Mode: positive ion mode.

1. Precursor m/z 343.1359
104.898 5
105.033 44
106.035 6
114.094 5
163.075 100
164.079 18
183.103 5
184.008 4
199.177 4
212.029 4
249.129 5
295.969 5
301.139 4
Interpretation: Best ion formula, uncertain: C16H23O8+. Another ion of the same compound would help confirm this. Retention time: 0.7 min.
Peaks: 183.103 C10H15O3+; 163.075 C10H11O2+; 105.033 C7H5O+

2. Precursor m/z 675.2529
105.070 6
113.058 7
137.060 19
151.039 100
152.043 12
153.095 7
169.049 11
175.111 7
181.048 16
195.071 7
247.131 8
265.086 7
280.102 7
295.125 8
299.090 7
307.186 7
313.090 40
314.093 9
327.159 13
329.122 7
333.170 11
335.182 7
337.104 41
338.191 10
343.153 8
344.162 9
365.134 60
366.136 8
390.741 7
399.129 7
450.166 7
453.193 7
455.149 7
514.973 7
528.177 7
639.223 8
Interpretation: Best ion formula, uncertain: C34H41O14+. What was isolated is the M+2 isotope of that ion. Retention time: 3.5 min.

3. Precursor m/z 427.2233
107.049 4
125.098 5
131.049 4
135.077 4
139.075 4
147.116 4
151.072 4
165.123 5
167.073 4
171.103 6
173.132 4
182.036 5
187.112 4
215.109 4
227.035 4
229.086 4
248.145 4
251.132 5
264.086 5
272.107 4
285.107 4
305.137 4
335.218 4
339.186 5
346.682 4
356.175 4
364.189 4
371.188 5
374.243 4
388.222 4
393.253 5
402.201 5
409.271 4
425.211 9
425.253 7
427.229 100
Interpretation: Best ion formula, uncertain: C21H34F2NaO5+. Another ion of the same compound would help confirm this. Retention time: 4.1 min.

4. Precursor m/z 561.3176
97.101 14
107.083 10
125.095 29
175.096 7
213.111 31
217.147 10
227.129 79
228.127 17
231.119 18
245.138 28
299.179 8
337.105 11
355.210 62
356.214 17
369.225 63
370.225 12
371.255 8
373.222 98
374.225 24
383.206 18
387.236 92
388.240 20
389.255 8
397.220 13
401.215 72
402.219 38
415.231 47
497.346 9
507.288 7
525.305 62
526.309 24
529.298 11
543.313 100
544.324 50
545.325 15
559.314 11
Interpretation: Best ion formula, uncertain: C28H49O11+. Retention time: 4.9 min.
Peaks: 543.313 C28H47O10+; 529.298 C27H45O10+; 525.305 C28H45O9+; 507.288 C28H43O8+; 415.231 C21H35O8+; 401.215 C20H33O8+; 397.220 C21H33O7+; 389.255 C20H37O7+; 387.236 C20H35O7+; 383.206 C20H31O7+; 373.222 C19H33O7+; 369.225 C20H33O6+; 355.210 C19H31O6+; 299.179 C23H23+; 245.138 C12H21O5+; 227.129 C12H19O4+; 213.111 C11H17O4+; 175.096 C8H15O4+; 125.095 C8H13O+; 97.101 C7H13+

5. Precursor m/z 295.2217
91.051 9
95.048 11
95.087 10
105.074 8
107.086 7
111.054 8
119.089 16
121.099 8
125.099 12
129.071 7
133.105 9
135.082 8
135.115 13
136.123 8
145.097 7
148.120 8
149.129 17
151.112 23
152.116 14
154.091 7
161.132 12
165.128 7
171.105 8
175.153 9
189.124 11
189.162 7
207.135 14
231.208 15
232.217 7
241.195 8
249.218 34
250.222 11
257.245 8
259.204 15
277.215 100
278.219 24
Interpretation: Ion formula C16H32NaO3+; adduct and structure open. This scan alone may not settle the call. Retention time: 6.1 min.
Peaks: 277.215 C16H30NaO2+; 249.218 C15H30NaO+; 207.135 C11H20NaO2+; 161.132 C12H17+; 151.112 C10H15O+; 107.086 C8H11+; 95.087 C7H11+

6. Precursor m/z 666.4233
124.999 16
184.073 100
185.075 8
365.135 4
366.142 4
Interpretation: Probably PC 25:1;O2, C33H64NO10P, as [M+H]+. Retention time: 6.4 min.
Peaks: 124.999 C2H6O4P+

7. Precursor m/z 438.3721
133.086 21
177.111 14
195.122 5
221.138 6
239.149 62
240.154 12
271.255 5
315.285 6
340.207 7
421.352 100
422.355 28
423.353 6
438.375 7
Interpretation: Best ion formula, uncertain: C23H52NO6+. Retention time: 6.7 min.
Peaks: 438.375 C23H52NO6+ precursor; 421.352 C23H49O6+; 239.149 C10H23O6+; 195.122 C8H19O5+
Possible structures for C23H48O6 [M+NH4]+ (probability): 23% 2-[2-[2-[2-(2-tridecoxyethoxy)ethoxy]ethoxy]ethoxy]ethanol, CCCCCCCCCCCCCOCCOCCOCCOCCOCCO; 77% something else

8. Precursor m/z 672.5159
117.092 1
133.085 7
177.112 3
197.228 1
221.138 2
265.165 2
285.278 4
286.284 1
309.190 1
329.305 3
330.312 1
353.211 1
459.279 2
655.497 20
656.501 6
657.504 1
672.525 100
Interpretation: Likely formula C34H70O11 ([M+NH4]+, ion C34H74NO11+). Class: Organooxygen compounds. Retention time: 7.3 min.
Peaks: 672.525 C34H74NO11+ precursor; 655.497 C34H71O11+; 459.279 C20H43O11+; 330.312 C23H40N+; 329.305 C20H41O3+; 309.190 C14H29O7+; 285.278 C18H37O2+; 221.138 C10H21O5+; 177.112 C8H17O4+; 133.085 C6H13O3+
Possible structures for C34H70O11 [M+NH4]+ (probability): 45% CCCCCCCCCCCCCCOCCOCCOCCOCCOCCOCCOCCOCCOCCOCCO; 55% something else

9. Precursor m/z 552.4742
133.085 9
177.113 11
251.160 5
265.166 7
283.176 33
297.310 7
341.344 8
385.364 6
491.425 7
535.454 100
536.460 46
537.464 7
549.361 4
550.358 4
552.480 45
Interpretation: Best ion formula, uncertain: C32H62N3O4+. Retention time: 8.6 min.

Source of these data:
Sample origin: Homo sapiens
Instrument: maXis
Preparation in this study: Skin swab extracts analysed by LC-MS/MS on a Bruker maXis qTOF; reference samples (standards, microbial cultures) run in the same way.
Sample: material: skin swab
Title: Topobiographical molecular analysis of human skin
